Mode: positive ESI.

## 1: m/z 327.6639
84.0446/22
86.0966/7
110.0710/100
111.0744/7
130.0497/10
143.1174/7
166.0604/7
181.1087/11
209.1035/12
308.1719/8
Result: Fragments with one fitting formula: 110.0710 C5H8N3+, 86.0966 C5H12N+, 84.0446 C4H6NO+. Possible markers: 110.0710 (histidine immonium), 84.0446 (glutamate or glutamine fragment). No formula scored well. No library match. Retention 0.5 min.

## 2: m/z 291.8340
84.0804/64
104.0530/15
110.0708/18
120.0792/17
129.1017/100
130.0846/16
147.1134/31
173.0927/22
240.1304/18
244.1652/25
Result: Fragments with one fitting formula: 84.0804 C5H10N+. Possible markers: 84.0804 (lysine or pipecolate immonium). No formula scored well. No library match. Retention 0.6 min.

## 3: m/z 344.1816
70.0653/41 [C4H8N+]
72.0816/19 [C4H10N+]
84.0444/23 [C4H6NO+]
102.0552/35 [C4H8NO2+]
116.0703/100 [C5H10NO2+]
181.0974/90 [C9H13N2O2+]
201.1223/60 [C9H17N2O3+]
209.0919/41 [C10H13N2O3+]
215.1394/67 [C10H19N2O3+]
227.1032/52 [C10H15N2O4+]
Result: Tentatively Glu-Val-Pro, CC(C)C(NC(=O)C(N)CCC(=O)O)C(=O)N1CCCC1C(=O)O or a related isomer (C15H25N3O6, [M+H]+). Class: Carboxylic acids and derivatives. (p = 0.55). Retention 0.5 min.
Structure candidates for C15H25N3O6 [M+H]+, most likely first: Glu-Val-Pro, CC(C)C(NC(=O)C(N)CCC(=O)O)C(=O)N1CCCC1C(=O)O: 55%; other: 45%

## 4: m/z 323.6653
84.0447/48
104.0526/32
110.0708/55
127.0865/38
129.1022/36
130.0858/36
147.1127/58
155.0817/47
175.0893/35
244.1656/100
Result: Fragments with one fitting formula: 110.0708 C5H8N3+, 84.0447 C4H6NO+. Possible markers: 110.0708 (histidine immonium), 84.0447 (glutamate or glutamine fragment). No formula scored well. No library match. Retention 0.5 min.

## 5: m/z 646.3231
104.0531/9 [C4H10NS+]
147.1132/11 [C6H15N2O2+]
201.0870/32 [C8H13N2O4+]
226.1548/9 [C11H20N3O2+]
244.1657/100 [C11H22N3O3+]
245.1673/12
314.1159/12
315.2021/19 [C14H27N4O4+]
332.1273/25
646.3228/87 [C27H48N7O9S+ (precursor)]
Result: Likely CSCCC(NC(=O)C(C)NC(=O)C(N)CCC(=O)O)C(=O)NC(C)C(=O)N1CCCC1C(=O)NC(CCCCN)C(=O)O or a close isomer (C27H47N7O9S, [M+H]+). Class: Polypeptides. (p = 0.71). Retention 0.5 min.
Structure candidates for C27H47N7O9S [M+H]+, most likely first: CSCCC(NC(=O)C(C)NC(=O)C(N)CCC(=O)O)C(=O)NC(C)C(=O)N1CCCC1C(=O)NC(CCCCN)C(=O)O: 71%; other: 29%

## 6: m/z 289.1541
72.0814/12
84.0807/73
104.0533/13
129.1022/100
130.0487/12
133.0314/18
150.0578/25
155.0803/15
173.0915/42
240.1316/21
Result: Fragments with one fitting formula: 84.0807 C5H10N+. Possible markers: 84.0807 (lysine or pipecolate immonium). Candidate ion formulas, none certain: C16H21N2O3+ (48% of fragment height). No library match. Retention 0.6 min.

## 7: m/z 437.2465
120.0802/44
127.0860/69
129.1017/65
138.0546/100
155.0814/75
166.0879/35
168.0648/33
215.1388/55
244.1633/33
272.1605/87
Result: Fragments with one fitting formula: 155.0814 C7H11N2O2+, 138.0546 C7H8NO2+, 120.0802 C8H10N+. Possible markers: 120.0802 (phenylalanine immonium). No formula scored well. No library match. Retention 0.5 min.

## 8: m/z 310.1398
83.0612/11
84.0447/23 [C4H6NO+]
123.0420/10
136.0755/100 [C8H10NO+]
165.0550/38 [C9H9O3+]
182.0811/29 [C9H12NO3+]
202.0871/12
213.1234/34 [C10H17N2O3+]
247.1069/16 [C13H15N2O3+]
292.1289/23 [C14H18N3O4+]
Result: Tentatively Gln-Tyr, NC(=O)CCC(N)C(=O)NC(Cc1ccc(O)cc1)C(=O)O or a related isomer (C14H19N3O5, [M+H]+). (p = 0.63). Retention 0.4 min.
Structure candidates for C14H19N3O5 [M+H]+, most likely first: Gln-Tyr, NC(=O)CCC(N)C(=O)NC(Cc1ccc(O)cc1)C(=O)O: 63%; other: 37%

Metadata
Source given for the study: food fermentation metagenome
Mass spectrometer: maXis
Preparation in this study: Standard ethanol extraction; C18 reversed-phase UHPLC on a Bruker maXis Impact, positive polarity LC-MS/MS.
Sample metadata: extract: ethanol; method: C18 RP-UHPLC, positive, maXis Impact; material: bloomy cheese; food category: Cheese_cow_soft_bloomy
Study: GFOP - Food - Plate7 cheese
Keywords: Global FoodOmics Food cheese untargeted
